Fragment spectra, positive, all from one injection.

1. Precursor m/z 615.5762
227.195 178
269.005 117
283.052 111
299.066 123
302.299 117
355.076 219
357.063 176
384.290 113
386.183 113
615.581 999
Tentative composition C38H76N2NaO2+. This ion alone may not settle the call. Some main peaks are unassigned, so the spectrum may be mixed. Observed at 9.7 min.

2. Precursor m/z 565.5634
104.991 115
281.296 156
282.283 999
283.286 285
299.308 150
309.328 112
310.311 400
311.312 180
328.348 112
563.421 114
Tentative composition C36H73N2O2+. This ion alone may not settle the call. Some main peaks are unassigned, so the spectrum may be mixed. Observed at 10.1 min.

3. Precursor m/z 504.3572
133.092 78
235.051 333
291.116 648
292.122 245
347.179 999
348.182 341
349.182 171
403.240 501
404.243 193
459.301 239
Losses from the precursor: C2H7N to 459.301. Formula: undetermined. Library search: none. Observed at 10.1 min.

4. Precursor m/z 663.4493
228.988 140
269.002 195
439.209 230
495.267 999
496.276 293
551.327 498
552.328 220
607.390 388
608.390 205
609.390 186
[M+H]+ of C42H63O4P; best candidate, uncertain: Tris(2,4-di-tert-butylphenyl)phosphate, CC(C)(C)c1ccc(OP(=O)(Oc2ccc(C(C)(C)C)cc2C(C)(C)C)Oc2ccc(C(C)(C)C)cc2C(C)(C)C)c(C(C)(C)C)c1. Estimated probability 0.52. Observed at 9.5 min.
Ranked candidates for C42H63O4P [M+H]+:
0.52 Tris(2,4-di-tert-butylphenyl)phosphate, CC(C)(C)c1ccc(OP(=O)(Oc2ccc(C(C)(C)C)cc2C(C)(C)C)Oc2ccc(C(C)(C)C)cc2C(C)(C)C)c(C(C)(C)C)c1
0.09 tris(2,6-ditert-butylphenyl) phosphate, CC(C)(C)c1cccc(C(C)(C)C)c1OP(=O)(Oc1c(C(C)(C)C)cccc1C(C)(C)C)Oc1c(C(C)(C)C)cccc1C(C)(C)C
0.03 tris(2,5-ditert-butylphenyl) phosphate, CC(C)(C)c1ccc(C(C)(C)C)c(OP(=O)(Oc2cc(C(C)(C)C)ccc2C(C)(C)C)Oc2cc(C(C)(C)C)ccc2C(C)(C)C)c1
0.36 something else
Assigned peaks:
607.390 C38H56O4P+ (C4H8 lost)
551.327 C34H48O4P+
495.267 C30H40O4P+
439.209 C26H32O4P+

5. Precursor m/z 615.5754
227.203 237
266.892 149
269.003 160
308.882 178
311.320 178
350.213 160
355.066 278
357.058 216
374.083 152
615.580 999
Tentative composition C38H76N2NaO2+. This ion alone may not settle the call. Some main peaks are unassigned, so the spectrum may be mixed. Observed at 9.7 min.

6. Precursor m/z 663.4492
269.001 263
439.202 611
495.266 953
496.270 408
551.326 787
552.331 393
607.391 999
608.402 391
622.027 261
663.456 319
[M+H]+ of C42H63O4P; best candidate, uncertain: Tris(2,4-di-tert-butylphenyl)phosphate, CC(C)(C)c1ccc(OP(=O)(Oc2ccc(C(C)(C)C)cc2C(C)(C)C)Oc2ccc(C(C)(C)C)cc2C(C)(C)C)c(C(C)(C)C)c1. Estimated probability 0.52. Observed at 9.5 min.
Ranked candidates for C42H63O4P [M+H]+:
0.52 Tris(2,4-di-tert-butylphenyl)phosphate, CC(C)(C)c1ccc(OP(=O)(Oc2ccc(C(C)(C)C)cc2C(C)(C)C)Oc2ccc(C(C)(C)C)cc2C(C)(C)C)c(C(C)(C)C)c1
0.03 tris(2,6-ditert-butylphenyl) phosphate, CC(C)(C)c1cccc(C(C)(C)C)c1OP(=O)(Oc1c(C(C)(C)C)cccc1C(C)(C)C)Oc1c(C(C)(C)C)cccc1C(C)(C)C
0.45 something else
Assigned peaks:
663.456 C42H64O4P+ (precursor)
607.391 C38H56O4P+ (C4H8 lost)
551.326 C34H48O4P+
495.266 C30H40O4P+
439.202 C26H32O4P+

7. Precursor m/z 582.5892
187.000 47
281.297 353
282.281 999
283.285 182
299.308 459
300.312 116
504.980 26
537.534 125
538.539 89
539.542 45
Tentatively N-[2-(hexadecanoylamino)ethyl]octadecanamide, CCCCCCCCCCCCCCCCCC(=O)NCCNC(=O)CCCCCCCCCCCCCCC or a related isomer (C36H72N2O2, [M+NH4]+). Estimated probability 0.69. Observed at 9.9 min.
Ranked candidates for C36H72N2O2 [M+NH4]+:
0.69 N-[2-(hexadecanoylamino)ethyl]octadecanamide, CCCCCCCCCCCCCCCCCC(=O)NCCNC(=O)CCCCCCCCCCCCCCC
0.31 something else
Assigned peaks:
537.534 C34H69N2O2+ (C2H7N lost)
299.308 C18H39N2O+
282.281 C18H36NO+
281.297 C18H37N2+

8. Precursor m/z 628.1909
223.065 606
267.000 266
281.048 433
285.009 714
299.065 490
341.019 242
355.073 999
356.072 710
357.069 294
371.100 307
Formula: undetermined. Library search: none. Observed at 9.8 min.

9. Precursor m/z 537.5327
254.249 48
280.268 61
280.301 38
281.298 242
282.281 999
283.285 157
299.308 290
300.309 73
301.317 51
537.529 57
Tentatively N-[2-(hexadecanoylamino)ethyl]hexadecanamide, CCCCCCCCCCCCCCCC(=O)NCCNC(=O)CCCCCCCCCCCCCCC or a related isomer (C34H68N2O2, [M+H]+). Class: Fatty Acyls. Estimated probability 0.65. Observed at 9.9 min.
Ranked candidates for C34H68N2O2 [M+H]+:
0.65 N-[2-(hexadecanoylamino)ethyl]hexadecanamide, CCCCCCCCCCCCCCCC(=O)NCCNC(=O)CCCCCCCCCCCCCCC
0.35 something else
Assigned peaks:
299.308 C18H39N2O+
282.281 C18H36NO+
281.298 C18H37N2+
254.249 C16H32NO+

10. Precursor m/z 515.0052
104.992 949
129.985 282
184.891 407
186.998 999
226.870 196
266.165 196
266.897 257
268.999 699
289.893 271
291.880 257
Formula candidates: C18H25BrKN2O4S2+ (81% of fragment height). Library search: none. Observed at 9.6 min.

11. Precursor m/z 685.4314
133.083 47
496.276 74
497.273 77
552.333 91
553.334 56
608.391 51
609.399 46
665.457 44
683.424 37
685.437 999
Tentative composition C42H63NaO4P+. This ion alone may not settle the call. Observed at 9.8 min.

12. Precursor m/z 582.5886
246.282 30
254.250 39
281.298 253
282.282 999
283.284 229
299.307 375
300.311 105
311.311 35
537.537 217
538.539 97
Tentatively N-[2-(hexadecanoylamino)ethyl]octadecanamide, CCCCCCCCCCCCCCCCCC(=O)NCCNC(=O)CCCCCCCCCCCCCCC or a related isomer (C36H72N2O2, [M+NH4]+). Estimated probability 0.69. Observed at 9.9 min.
Ranked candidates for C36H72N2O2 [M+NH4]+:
0.69 N-[2-(hexadecanoylamino)ethyl]octadecanamide, CCCCCCCCCCCCCCCCCC(=O)NCCNC(=O)CCCCCCCCCCCCCCC
0.31 something else
Assigned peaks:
537.537 C34H69N2O2+ (C2H7N lost)
299.307 C18H39N2O+
282.282 C18H36NO+
281.298 C18H37N2+

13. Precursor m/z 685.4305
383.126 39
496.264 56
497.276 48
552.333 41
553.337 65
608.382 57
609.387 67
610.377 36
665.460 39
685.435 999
Tentative composition C42H63NaO4P+. This ion alone may not settle the call. Observed at 9.8 min.

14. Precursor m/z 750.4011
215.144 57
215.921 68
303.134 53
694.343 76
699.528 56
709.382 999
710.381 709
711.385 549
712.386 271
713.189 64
Formula candidates: C39H60NO13+ (76% of fragment height). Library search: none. Observed at 9.9 min.

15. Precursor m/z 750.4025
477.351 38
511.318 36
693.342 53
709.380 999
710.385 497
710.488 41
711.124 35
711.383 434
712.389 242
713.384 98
Formula candidates: C39H60NO13+ (76% of fragment height). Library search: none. Observed at 9.9 min.

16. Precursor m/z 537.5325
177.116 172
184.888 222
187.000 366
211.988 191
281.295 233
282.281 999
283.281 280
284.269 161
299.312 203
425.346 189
Tentative composition C34H69N2O2+. A better scan would help confirm this. Some main peaks are unassigned, so the spectrum may be mixed. Observed at 9.7 min.

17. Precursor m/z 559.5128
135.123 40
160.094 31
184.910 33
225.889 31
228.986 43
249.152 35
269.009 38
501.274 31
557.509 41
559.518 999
Ion formula C34H68N2NaO2+; adduct and structure open. This ion alone may not settle the call. Observed at 9.9 min.

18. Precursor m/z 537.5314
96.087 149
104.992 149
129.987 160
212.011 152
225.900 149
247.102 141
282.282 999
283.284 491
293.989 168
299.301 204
Tentative composition C34H69N2O2+. A better scan would help confirm this. Some main peaks are unassigned, so the spectrum may be mixed. Observed at 9.7 min.

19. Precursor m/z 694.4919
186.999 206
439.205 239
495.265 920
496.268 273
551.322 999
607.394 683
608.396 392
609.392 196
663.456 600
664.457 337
Losses from the precursor: CH5N to 663.456. Formula: undetermined. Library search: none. Observed at 9.3 min.

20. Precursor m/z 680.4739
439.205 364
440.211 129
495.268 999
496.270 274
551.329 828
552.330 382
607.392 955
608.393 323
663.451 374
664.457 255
Tentative composition C42H67NO4P+. Class: Organic phosphoric acids and derivatives. Estimated probability 0.86. Observed at 9.6 min.
Assigned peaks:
664.457 C41H63NO4P+ (CH4 lost)
663.451 C42H64O4P+ (NH3 lost)
607.392 C38H56O4P+ (C4H11N lost)
551.329 C34H48O4P+
495.268 C30H40O4P+
439.205 C26H32O4P+

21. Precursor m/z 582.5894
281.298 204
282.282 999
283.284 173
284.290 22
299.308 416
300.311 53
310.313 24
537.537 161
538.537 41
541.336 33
Tentatively N-[2-(hexadecanoylamino)ethyl]octadecanamide, CCCCCCCCCCCCCCCCCC(=O)NCCNC(=O)CCCCCCCCCCCCCCC or a related isomer (C36H72N2O2, [M+NH4]+). Estimated probability 0.70. Observed at 9.9 min.
Ranked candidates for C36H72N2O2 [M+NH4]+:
0.70 N-[2-(hexadecanoylamino)ethyl]octadecanamide, CCCCCCCCCCCCCCCCCC(=O)NCCNC(=O)CCCCCCCCCCCCCCC
0.30 something else
Assigned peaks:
538.537 C33H68N3O2+ (C3H8 lost)
537.537 C34H69N2O2+ (C2H7N lost)
299.308 C18H39N2O+
282.282 C18H36NO+
281.298 C18H37N2+

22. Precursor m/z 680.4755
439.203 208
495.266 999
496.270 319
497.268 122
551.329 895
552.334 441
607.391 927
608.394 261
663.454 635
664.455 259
Tentative composition C42H67NO4P+. Class: Organic phosphoric acids and derivatives. Estimated probability 0.75. Observed at 9.6 min.
Assigned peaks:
663.454 C42H64O4P+ (NH3 lost)
607.391 C38H56O4P+ (C4H11N lost)
551.329 C34H48O4P+
495.266 C30H40O4P+
439.203 C26H32O4P+

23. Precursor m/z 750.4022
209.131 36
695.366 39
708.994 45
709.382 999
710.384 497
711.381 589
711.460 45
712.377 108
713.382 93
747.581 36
Formula candidates: C39H60NO13+ (71% of fragment height). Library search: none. Observed at 9.9 min.

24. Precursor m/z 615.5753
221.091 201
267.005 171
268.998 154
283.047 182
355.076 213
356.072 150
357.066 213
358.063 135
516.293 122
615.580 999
Tentative composition C38H76N2NaO2+. This ion alone may not settle the call. Some main peaks are unassigned, so the spectrum may be mixed. Observed at 9.8 min.

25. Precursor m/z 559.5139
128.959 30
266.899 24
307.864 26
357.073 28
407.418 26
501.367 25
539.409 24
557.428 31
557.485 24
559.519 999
Ion formula C34H68N2NaO2+; adduct and structure open. This ion alone may not settle the call. Observed at 9.9 min.

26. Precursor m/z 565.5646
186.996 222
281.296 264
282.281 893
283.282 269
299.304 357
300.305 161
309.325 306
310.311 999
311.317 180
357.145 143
Tentative composition C36H73N2O2+. Estimated probability 0.58. Observed at 9.0 min.
Ranked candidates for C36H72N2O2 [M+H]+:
0.33 N-[2-(hexadecanoylamino)ethyl]octadecanamide, CCCCCCCCCCCCCCCCCC(=O)NCCNC(=O)CCCCCCCCCCCCCCC
0.04 N-[4-(hexadecanoylamino)butyl]hexadecanamide, CCCCCCCCCCCCCCCC(=O)NCCCCNC(=O)CCCCCCCCCCCCCCC
0.63 something else
Assigned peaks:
310.311 C20H40NO+
309.325 C20H41N2+
299.304 C18H39N2O+
282.281 C18H36NO+
281.296 C18H37N2+

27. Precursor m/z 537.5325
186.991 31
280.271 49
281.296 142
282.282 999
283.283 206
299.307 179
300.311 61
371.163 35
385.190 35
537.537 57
Tentatively N-[2-(hexadecanoylamino)ethyl]hexadecanamide, CCCCCCCCCCCCCCCC(=O)NCCNC(=O)CCCCCCCCCCCCCCC or a related isomer (C34H68N2O2, [M+H]+). Class: Fatty Acyls. Estimated probability 0.64. Observed at 9.9 min.
Ranked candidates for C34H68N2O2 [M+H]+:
0.64 N-[2-(hexadecanoylamino)ethyl]hexadecanamide, CCCCCCCCCCCCCCCC(=O)NCCNC(=O)CCCCCCCCCCCCCCC
0.36 something else
Assigned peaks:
537.537 C34H69N2O2+ (precursor)
299.307 C18H39N2O+
282.282 C18H36NO+
281.296 C18H37N2+

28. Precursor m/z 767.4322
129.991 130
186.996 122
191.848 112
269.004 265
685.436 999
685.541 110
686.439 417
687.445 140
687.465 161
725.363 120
Losses from the precursor: HPO3 to 687.465. Formula: undetermined. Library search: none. Observed at 9.2 min.

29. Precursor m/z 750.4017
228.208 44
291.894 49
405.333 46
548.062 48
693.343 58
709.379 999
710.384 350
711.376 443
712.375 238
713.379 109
Formula candidates: C39H60NO13+ (86% of fragment height); C37H61NNaO13+ (90% of fragment height). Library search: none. Observed at 9.8 min.

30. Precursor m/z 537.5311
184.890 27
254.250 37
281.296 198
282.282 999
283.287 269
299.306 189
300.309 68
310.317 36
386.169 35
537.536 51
Tentatively N-[2-(hexadecanoylamino)ethyl]hexadecanamide, CCCCCCCCCCCCCCCC(=O)NCCNC(=O)CCCCCCCCCCCCCCC or a related isomer (C34H68N2O2, [M+H]+). Estimated probability 0.65. Observed at 9.9 min.
Ranked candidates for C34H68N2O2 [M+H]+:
0.65 N-[2-(hexadecanoylamino)ethyl]hexadecanamide, CCCCCCCCCCCCCCCC(=O)NCCNC(=O)CCCCCCCCCCCCCCC
0.35 something else
Assigned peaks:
537.536 C34H69N2O2+ (precursor)
299.306 C18H39N2O+
282.282 C18H36NO+
281.296 C18H37N2+

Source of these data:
Acquired on: impact
Sample: extract: carbon solid-phase filter; material: sea surface water; method: injection 20 uL
Project: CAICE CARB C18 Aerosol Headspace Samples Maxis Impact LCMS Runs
Tags: CAICE
Repository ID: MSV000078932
